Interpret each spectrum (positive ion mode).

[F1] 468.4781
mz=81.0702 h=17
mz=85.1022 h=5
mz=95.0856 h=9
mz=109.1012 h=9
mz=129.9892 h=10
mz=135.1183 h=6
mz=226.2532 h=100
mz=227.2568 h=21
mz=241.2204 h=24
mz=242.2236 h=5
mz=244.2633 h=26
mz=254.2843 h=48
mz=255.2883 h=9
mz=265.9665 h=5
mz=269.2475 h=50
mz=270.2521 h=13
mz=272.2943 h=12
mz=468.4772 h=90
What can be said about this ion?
Ranked ion formulas (unconfirmed): C30H62NO2+ (58% of fragment height). The first would be C30H61NO2 as [M+H]+. If C30H62NO2+: fragments: 272.2943 C17H38NO+, 269.2475 C17H33O2+, 254.2843 C17H36N+, 244.2633 C15H34NO+, 226.2532 C15H32N+, 109.1012 C8H13+, 95.0856 C7H11+, 85.1022 C6H13+, 81.0702 C6H9+. Retention time: 8.0 min.

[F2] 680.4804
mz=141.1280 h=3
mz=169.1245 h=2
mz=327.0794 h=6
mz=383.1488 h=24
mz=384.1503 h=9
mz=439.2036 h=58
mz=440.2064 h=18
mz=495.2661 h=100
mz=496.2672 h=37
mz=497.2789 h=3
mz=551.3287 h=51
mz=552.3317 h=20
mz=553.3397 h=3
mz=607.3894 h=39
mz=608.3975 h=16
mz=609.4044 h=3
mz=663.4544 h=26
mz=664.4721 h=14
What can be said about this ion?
[M+NH4]+ of C42H63O4P, probably Tris(2,4-di-tert-butylphenyl)phosphate, CC(C)(C)c1ccc(OP(=O)(Oc2ccc(C(C)(C)C)cc2C(C)(C)C)Oc2ccc(C(C)(C)C)cc2C(C)(C)C)c(C(C)(C)C)c1. Likely class: Organic phosphoric acids and derivatives. Retention time: 7.1 min.
Peak formulas, by exact mass: 439.2036 C26H32O4P+; 495.2661 C30H40O4P+; 551.3287 C34H48O4P+; 607.3894 C38H56O4P+ loss of C4H11N; 608.3975 C38H57O4P+•; 663.4544 C42H64O4P+ loss of NH3
Structure candidates for C42H63O4P [M+NH4]+, most likely first: 0.83 Tris(2,4-di-tert-butylphenyl)phosphate, CC(C)(C)c1ccc(OP(=O)(Oc2ccc(C(C)(C)C)cc2C(C)(C)C)Oc2ccc(C(C)(C)C)cc2C(C)(C)C)c(C(C)(C)C)c1; 0.17 not listed

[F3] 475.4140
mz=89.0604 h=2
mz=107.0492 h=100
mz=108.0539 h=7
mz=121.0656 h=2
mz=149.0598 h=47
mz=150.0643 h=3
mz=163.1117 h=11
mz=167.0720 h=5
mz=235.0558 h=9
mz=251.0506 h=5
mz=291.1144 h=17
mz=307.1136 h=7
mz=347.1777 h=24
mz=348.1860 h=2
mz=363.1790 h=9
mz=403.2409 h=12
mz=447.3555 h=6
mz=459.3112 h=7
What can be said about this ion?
Ranked ion formulas (unconfirmed): C31H55O3+ (41% of fragment height). The first would be C31H54O3 as [M+H]+. If C31H55O3+: main product ions: 163.1117 C11H15O+, 149.0598 C9H9O2+, 107.0492 C7H7O+. Retention time: 7.1 min.

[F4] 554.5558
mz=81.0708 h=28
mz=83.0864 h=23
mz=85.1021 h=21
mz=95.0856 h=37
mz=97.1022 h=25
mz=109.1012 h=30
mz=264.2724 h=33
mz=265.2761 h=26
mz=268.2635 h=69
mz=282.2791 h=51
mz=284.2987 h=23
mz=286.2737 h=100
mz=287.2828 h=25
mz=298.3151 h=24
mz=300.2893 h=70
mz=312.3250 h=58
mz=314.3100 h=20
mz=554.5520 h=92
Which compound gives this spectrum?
Small ions: 109.1012 C8H13+, 95.0856 C7H11+. Retention time: 7.4 min.

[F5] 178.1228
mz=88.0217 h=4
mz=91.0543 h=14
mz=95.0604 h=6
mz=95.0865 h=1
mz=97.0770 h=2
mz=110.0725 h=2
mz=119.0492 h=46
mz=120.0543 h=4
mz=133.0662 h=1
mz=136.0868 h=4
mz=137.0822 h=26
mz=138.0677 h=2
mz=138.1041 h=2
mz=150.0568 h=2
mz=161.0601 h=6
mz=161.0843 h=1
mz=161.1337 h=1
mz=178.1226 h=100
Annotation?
The ion is C11H16NO+. A better scan would help confirm this. Retention time: 7.7 min.
Peak formulas, by exact mass: 91.0543 C7H7+ loss of C4H9NO; 119.0492 C8H7O+ loss of C3H9N; 178.1226 C11H16NO+ (precursor)

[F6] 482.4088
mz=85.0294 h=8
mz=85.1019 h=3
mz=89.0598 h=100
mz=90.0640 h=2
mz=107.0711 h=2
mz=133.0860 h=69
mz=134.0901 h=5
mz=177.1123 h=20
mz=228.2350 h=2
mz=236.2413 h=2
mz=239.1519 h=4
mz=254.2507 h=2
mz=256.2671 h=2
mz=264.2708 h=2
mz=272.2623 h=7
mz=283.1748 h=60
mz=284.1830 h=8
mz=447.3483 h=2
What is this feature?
Small ions: 133.0860 C6H13O3+, 89.0598 C4H9O2+. Possible markers: 133.0860 (polyethylene glycol unit), 89.0598 (polyethylene glycol unit). Retention time: 6.9 min.

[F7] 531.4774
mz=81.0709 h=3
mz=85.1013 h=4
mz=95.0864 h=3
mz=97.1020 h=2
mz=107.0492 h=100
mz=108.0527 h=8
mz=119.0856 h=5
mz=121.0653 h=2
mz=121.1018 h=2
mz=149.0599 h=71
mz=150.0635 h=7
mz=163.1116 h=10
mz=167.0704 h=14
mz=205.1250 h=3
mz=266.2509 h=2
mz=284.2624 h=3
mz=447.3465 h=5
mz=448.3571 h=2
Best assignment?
[M+H]+ of C35H62O3; probably Irganox 1076, CCCCCCCCCCCCCCCCCCOC(=O)CCc1cc(C(C)(C)C)c(O)c(C(C)(C)C)c1 or a near isomer. Likely class: Fatty Acyls. Retention time: 7.8 min.
Peak formulas, by exact mass: 85.1013 C6H13+; 107.0492 C7H7O+; 119.0856 C9H11+; 149.0599 C9H9O2+; 163.1116 C11H15O+; 167.0704 C9H11O3+
Structure candidates for C35H62O3 [M+H]+, most likely first: 0.75 Irganox 1076, CCCCCCCCCCCCCCCCCCOC(=O)CCc1cc(C(C)(C)C)c(O)c(C(C)(C)C)c1; 0.04 octadecyl 3-[3,5-di(butan-2-yl)-4-hydroxyphenyl]propanoate, CCCCCCCCCCCCCCCCCCOC(=O)CCc1cc(C(C)CC)c(O)c(C(C)CC)c1; 0.21 not listed

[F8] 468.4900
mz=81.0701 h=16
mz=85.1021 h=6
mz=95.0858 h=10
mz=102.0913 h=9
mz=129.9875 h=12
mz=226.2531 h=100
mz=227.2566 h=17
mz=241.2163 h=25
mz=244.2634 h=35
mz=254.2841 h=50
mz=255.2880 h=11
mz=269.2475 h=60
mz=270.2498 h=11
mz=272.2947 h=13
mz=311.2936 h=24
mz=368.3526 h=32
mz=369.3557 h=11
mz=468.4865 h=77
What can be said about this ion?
Small ions: 102.0913 C5H12NO+, 95.0858 C7H11+, 81.0701 C6H9+. Retention time: 8.1 min.

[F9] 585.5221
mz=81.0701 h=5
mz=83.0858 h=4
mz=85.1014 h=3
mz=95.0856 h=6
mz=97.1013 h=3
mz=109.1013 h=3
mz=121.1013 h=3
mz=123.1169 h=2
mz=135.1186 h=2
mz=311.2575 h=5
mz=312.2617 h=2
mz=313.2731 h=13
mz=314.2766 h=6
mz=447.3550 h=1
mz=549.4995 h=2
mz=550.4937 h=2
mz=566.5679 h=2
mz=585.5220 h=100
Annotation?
Neutral losses: 2 H2O to 549.4995. Small ions: 109.1013 C8H13+, 97.1013 C7H13+, 95.0856 C7H11+, 85.1014 C6H13+, 83.0858 C6H11+, 81.0701 C6H9+. Retention time: 8.0 min.

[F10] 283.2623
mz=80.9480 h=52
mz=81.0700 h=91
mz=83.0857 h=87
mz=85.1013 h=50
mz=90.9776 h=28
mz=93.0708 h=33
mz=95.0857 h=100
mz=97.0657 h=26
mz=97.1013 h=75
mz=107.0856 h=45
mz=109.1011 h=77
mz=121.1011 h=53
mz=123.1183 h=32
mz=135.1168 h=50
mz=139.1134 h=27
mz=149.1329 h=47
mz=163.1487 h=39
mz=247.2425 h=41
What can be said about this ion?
Ion C18H35O2+, likely [M+H]+ of C18H34O2; structure open. Retention time: 7.2 min.
Peak formulas, by exact mass: 81.0700 C6H9+; 83.0857 C6H11+; 85.1013 C6H13+; 93.0708 C7H9+; 95.0857 C7H11+; 97.0657 C6H9O+; 97.1013 C7H13+; 107.0856 C8H11+; 109.1011 C8H13+; 247.2425 C18H31+ loss of 2 H2O

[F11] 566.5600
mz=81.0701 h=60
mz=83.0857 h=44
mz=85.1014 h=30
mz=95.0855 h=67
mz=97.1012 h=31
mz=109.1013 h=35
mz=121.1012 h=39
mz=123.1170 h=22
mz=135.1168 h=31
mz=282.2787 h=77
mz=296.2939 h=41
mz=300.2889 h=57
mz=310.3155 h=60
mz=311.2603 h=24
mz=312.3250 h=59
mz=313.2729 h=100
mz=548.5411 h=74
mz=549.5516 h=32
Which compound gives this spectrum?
Small ions: 109.1013 C8H13+, 97.1012 C7H13+, 95.0855 C7H11+, 85.1014 C6H13+, 83.0857 C6H11+, 81.0701 C6H9+. Retention time: 8.1 min.

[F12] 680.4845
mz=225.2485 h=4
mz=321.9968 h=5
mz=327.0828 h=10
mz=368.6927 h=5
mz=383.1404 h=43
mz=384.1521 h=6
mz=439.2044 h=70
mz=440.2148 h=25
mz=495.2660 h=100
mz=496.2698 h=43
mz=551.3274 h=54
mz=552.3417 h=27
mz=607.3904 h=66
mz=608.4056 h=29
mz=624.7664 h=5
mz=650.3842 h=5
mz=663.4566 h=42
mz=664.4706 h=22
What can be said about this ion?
[M+NH4]+ of C42H63O4P, probably Tris(2,4-di-tert-butylphenyl)phosphate, CC(C)(C)c1ccc(OP(=O)(Oc2ccc(C(C)(C)C)cc2C(C)(C)C)Oc2ccc(C(C)(C)C)cc2C(C)(C)C)c(C(C)(C)C)c1. Likely class: Organic phosphoric acids and derivatives. Retention time: 6.6 min.
Peak formulas, by exact mass: 383.1404 C22H24O4P+; 439.2044 C26H32O4P+; 495.2660 C30H40O4P+; 551.3274 C34H48O4P+; 607.3904 C38H56O4P+ loss of C4H11N; 663.4566 C42H64O4P+ loss of NH3
Structure candidates for C42H63O4P [M+NH4]+, most likely first: 0.84 Tris(2,4-di-tert-butylphenyl)phosphate, CC(C)(C)c1ccc(OP(=O)(Oc2ccc(C(C)(C)C)cc2C(C)(C)C)Oc2ccc(C(C)(C)C)cc2C(C)(C)C)c(C(C)(C)C)c1; 0.16 not listed

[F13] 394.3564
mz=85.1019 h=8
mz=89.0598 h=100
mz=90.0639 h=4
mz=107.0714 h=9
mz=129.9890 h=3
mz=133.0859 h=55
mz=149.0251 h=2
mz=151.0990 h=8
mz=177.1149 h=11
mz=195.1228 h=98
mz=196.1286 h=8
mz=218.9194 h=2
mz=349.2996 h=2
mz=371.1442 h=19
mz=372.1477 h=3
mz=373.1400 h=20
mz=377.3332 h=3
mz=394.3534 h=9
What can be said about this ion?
Small ions: 133.0859 C6H13O3+, 89.0598 C4H9O2+, 85.1019 C6H13+. Possible markers: 133.0859 (polyethylene glycol unit), 89.0598 (polyethylene glycol unit). Retention time: 6.9 min.

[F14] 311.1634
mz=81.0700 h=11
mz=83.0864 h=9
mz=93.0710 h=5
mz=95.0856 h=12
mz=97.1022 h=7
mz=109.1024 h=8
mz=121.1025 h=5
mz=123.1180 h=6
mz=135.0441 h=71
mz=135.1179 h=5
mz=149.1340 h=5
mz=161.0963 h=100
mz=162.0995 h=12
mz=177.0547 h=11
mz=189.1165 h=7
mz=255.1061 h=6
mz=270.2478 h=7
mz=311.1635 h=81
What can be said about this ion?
[M+H]+ of C20H22O3; probably Avobenzone, COc1ccc(C(=O)CC(=O)c2ccc(C(C)(C)C)cc2)cc1 or a near isomer. Likely class: Linear 1,3-diarylpropanoids. Retention time: 6.8 min.
Peak formulas, by exact mass: 81.0700 C6H9+; 83.0864 C6H11+; 95.0856 C7H11+; 97.1022 C7H13+; 135.0441 C8H7O2+; 161.0963 C11H13O+; 177.0547 C10H9O3+; 311.1635 C20H23O3+ (precursor)
Structure candidates for C20H22O3 [M+H]+, most likely first: 0.44 Avobenzone, COc1ccc(C(=O)CC(=O)c2ccc(C(C)(C)C)cc2)cc1; 0.56 not listed

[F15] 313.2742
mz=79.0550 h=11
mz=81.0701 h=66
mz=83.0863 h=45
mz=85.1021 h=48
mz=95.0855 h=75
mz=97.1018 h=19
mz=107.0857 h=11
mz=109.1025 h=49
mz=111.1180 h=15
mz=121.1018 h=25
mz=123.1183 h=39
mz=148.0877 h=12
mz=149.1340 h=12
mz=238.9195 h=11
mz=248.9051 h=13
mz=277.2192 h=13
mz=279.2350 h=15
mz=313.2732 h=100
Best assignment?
A weak lead: MG 16:0, C19H38O4, [M+H-H2O]+. Retention time: 6.6 min.
Peak formulas, by exact mass: 79.0550 C6H7+; 81.0701 C6H9+; 83.0863 C6H11+; 85.1021 C6H13+; 95.0855 C7H11+; 97.1018 C7H13+; 107.0857 C8H11+; 313.2732 C19H37O3+ (precursor)

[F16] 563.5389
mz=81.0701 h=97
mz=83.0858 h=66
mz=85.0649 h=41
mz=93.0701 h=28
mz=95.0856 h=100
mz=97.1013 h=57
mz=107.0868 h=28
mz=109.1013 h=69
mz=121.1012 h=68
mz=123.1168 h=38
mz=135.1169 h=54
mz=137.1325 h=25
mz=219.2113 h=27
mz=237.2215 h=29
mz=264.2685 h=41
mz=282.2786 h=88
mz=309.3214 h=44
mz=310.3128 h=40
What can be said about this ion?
Tentative composition C37H71O3+. Retention time: 7.9 min.
Peak formulas, by exact mass: 81.0701 C6H9+; 83.0858 C6H11+; 85.0649 C5H9O+; 93.0701 C7H9+; 95.0856 C7H11+; 97.1013 C7H13+; 109.1013 C8H13+; 137.1325 C10H17+; 219.2113 C16H27+; 237.2215 C16H29O+
Structure candidates for C37H70O3 [M+H]+, most likely first: 0.12 CCCCCCC=CCCCCCCCC(=O)OCCCCCCCC=CCCCCCCCCCCCCO (in silico); 0.04 19-hydroxynonadecyl (9Z,12Z)-octadeca-9,12-dienoate, CCCCCC=CCC=CCCCCCCCC(=O)OCCCCCCCCCCCCCCCCCCCO; 0.84 not listed

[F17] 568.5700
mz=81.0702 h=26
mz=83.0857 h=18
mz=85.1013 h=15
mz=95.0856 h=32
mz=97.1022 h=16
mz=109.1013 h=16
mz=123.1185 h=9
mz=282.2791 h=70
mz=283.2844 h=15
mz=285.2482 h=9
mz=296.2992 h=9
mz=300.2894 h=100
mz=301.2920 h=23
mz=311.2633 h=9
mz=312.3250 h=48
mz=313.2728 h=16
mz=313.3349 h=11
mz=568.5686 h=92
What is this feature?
Small ions: 109.1013 C8H13+, 95.0856 C7H11+, 85.1013 C6H13+, 83.0857 C6H11+, 81.0702 C6H9+. Retention time: 7.5 min.

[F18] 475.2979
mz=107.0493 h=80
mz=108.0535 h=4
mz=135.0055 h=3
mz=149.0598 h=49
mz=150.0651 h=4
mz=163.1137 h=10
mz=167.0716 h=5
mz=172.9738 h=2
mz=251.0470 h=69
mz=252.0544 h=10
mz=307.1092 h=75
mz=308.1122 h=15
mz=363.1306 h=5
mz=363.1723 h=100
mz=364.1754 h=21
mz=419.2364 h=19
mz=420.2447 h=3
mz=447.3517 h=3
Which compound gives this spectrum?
Ion C28H44O4P+, likely [M+H]+ of C28H43O4P; structure open. Likely class: Organic phosphoric acids and derivatives. Retention time: 7.0 min.
Peak formulas, by exact mass: 107.0493 C7H7O+; 251.0470 C12H12O4P+; 307.1092 C16H20O4P+; 363.1723 C20H28O4P+; 419.2364 C24H36O4P+ loss of C4H8
Structure candidates for C28H43O4P [M+H]+, most likely first: 0.30 bis(2,4-ditert-butylphenyl) hydrogen phosphate, CC(C)(C)c1ccc(OP(=O)(O)Oc2ccc(C(C)(C)C)cc2C(C)(C)C)c(C(C)(C)C)c1; 0.07 bis(2,6-ditert-butylphenyl) hydrogen phosphate, CC(C)(C)c1cccc(C(C)(C)C)c1OP(=O)(O)Oc1c(C(C)(C)C)cccc1C(C)(C)C; 0.04 CC(C)(C)CC(C)(C)c1ccc(OP(=O)(O)Oc2ccc(C(C)(C)CC(C)(C)C)cc2)cc1; 0.03 bis(3,5-ditert-butylphenyl) hydrogen phosphate, CC(C)(C)c1cc(OP(=O)(O)Oc2cc(C(C)(C)C)cc(C(C)(C)C)c2)cc(C(C)(C)C)c1; 0.56 not listed

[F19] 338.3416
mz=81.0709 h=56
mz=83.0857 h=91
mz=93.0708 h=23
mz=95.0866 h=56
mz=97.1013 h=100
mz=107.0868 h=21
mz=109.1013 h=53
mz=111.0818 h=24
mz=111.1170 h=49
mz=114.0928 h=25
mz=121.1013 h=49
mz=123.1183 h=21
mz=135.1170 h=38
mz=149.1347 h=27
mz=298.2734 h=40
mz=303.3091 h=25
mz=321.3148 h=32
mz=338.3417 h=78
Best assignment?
Neutral losses: NH3 to 321.3148. Small ions: 111.1170 C8H15+, 109.1013 C8H13+, 97.1013 C7H13+, 83.0857 C6H11+. Retention time: 7.3 min.

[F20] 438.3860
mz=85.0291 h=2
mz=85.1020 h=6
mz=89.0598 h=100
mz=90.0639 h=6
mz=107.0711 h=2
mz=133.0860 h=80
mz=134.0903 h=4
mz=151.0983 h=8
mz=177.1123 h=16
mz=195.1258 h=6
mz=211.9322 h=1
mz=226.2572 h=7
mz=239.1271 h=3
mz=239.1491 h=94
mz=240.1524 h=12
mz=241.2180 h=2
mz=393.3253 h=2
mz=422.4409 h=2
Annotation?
Small ions: 133.0860 C6H13O3+, 89.0598 C4H9O2+, 85.1020 C6H13+. Possible markers: 133.0860 (polyethylene glycol unit), 89.0598 (polyethylene glycol unit). Retention time: 6.9 min.

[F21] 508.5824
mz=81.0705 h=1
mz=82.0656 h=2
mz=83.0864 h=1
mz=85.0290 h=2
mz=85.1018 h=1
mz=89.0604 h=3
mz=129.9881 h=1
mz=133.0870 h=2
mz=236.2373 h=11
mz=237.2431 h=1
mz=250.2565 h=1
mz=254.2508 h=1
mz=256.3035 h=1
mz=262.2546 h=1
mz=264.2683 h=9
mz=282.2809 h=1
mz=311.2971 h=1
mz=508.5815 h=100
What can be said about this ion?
Tentative composition C35H74N+. Retention time: 7.3 min.

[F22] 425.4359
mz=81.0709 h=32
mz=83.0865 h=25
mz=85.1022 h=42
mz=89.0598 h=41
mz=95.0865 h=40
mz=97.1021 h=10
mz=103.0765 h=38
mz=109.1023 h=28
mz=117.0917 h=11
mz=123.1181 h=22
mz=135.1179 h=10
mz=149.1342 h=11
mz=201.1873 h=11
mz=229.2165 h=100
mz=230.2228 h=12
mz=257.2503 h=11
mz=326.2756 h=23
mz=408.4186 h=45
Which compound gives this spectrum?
Ion C28H57O2+, likely [M+H]+ of C28H56O2; structure open. Retention time: 7.7 min.
Peak formulas, by exact mass: 81.0709 C6H9+; 83.0865 C6H11+; 85.1022 C6H13+; 95.0865 C7H11+; 97.1021 C7H13+; 117.0917 C6H13O2+; 229.2165 C14H29O2+
Structure candidates for C28H56O2 [M+H]+, most likely first: 0.25 Myristyl myristate, CCCCCCCCCCCCCCOC(=O)CCCCCCCCCCCCC; 0.04 octacosanoate, CCCCCCCCCCCCCCCCCCCCCCCCCCCC(=O)O; 0.04 ethyl hexacosanoate, CCCCCCCCCCCCCCCCCCCCCCCCCC(=O)OCC; 0.67 not listed

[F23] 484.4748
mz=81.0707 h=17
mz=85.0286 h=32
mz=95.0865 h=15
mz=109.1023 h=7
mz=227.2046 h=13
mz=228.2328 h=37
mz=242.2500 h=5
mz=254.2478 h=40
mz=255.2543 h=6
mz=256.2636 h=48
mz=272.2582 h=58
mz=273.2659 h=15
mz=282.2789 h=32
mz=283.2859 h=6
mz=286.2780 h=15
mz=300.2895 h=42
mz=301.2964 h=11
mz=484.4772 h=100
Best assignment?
Small ions: 85.0286 C4H5O2+, 81.0707 C6H9+. Ranked ion formulas (unconfirmed): C30H62NO3+ (69% of fragment height). Retention time: 7.4 min.

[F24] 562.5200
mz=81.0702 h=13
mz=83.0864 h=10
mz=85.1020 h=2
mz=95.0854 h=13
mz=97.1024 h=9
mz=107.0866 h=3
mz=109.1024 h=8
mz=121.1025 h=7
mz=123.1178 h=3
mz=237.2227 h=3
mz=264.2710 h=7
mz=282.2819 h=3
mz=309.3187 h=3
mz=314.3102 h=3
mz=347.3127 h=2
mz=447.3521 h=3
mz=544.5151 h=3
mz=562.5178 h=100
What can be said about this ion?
Tentative composition C36H68NO3+. Retention time: 7.3 min.

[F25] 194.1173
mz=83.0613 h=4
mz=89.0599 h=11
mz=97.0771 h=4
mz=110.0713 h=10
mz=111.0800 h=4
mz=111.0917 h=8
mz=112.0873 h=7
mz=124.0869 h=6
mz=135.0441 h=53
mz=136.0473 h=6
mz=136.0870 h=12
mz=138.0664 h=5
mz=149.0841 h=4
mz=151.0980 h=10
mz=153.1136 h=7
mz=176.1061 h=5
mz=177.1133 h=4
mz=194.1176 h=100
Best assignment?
Tentative composition C11H16NO2+. A better scan would help confirm this. Retention time: 8.1 min.

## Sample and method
Acquired on: Q Exactive
Preparation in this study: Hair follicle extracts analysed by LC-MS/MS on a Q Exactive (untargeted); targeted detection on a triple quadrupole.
Run type: standard
Study: hair follicles propimycin detection
